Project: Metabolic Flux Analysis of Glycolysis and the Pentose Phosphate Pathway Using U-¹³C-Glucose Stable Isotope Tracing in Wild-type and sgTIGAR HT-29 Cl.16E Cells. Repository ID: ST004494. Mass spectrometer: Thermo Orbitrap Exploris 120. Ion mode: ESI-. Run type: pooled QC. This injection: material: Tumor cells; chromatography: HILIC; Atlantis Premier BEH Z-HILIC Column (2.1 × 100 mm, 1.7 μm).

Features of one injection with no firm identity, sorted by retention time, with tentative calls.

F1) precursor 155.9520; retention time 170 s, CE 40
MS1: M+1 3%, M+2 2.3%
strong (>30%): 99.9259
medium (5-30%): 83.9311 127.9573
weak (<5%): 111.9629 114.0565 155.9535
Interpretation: Likely inorganic or metal-containing ion. Confidence 0.80.

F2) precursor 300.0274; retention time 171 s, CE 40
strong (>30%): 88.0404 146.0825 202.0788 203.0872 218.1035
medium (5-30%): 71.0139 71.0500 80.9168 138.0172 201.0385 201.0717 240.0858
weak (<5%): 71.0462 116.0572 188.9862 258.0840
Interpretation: Small ions: 88.0404 C3H6NO2-, 71.0500 C4H7O-, 71.0139 C3H3O2-. The spectrum may be mixed.

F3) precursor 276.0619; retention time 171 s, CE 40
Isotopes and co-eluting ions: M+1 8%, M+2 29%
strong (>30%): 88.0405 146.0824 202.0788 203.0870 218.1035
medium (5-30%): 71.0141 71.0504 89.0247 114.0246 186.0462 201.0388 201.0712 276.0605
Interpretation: Small ions: 89.0247 C3H5O3-, 88.0405 C3H6NO2-, 71.0504 C4H7O-, 71.0141 C3H3O2-.

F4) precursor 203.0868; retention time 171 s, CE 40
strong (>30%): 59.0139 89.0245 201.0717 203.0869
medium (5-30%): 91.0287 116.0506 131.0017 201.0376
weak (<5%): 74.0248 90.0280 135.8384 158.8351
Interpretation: Small ions: 74.0248 C2H4NO2-, 59.0139 C2H3O2-.

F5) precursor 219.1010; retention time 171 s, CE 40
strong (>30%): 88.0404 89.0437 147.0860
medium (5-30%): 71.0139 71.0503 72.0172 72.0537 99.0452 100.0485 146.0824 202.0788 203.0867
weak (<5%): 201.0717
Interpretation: Small ions: 99.0452 C5H7O2-, 71.0503 C4H7O-, 71.0139 C3H3O2-. The spectrum may be mixed.

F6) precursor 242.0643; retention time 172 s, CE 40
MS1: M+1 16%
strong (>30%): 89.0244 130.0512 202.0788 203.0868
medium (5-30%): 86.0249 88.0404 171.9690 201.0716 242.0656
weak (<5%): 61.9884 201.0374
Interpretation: Small ions: 130.0512 C5H8NO3-, 89.0244 C3H5O3-, 88.0404 C3H6NO2-, 86.0249 C3H4NO2-. Commonly read as 89.0244 (lactate), though other structures fit.

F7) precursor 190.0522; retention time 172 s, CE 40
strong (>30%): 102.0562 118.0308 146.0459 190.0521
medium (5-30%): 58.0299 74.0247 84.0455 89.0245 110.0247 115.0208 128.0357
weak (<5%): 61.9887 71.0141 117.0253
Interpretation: Small ions: 110.0247 C5H4NO2-, 84.0455 C4H6NO-, 58.0299 C2H4NO-. The spectrum may be mixed.

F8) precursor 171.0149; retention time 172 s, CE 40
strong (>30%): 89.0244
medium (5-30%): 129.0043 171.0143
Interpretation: Probably not a sample metabolite as such: magnesium adduct ion, MgC5H7O5-. Confidence 0.85. The spectrum may be mixed.
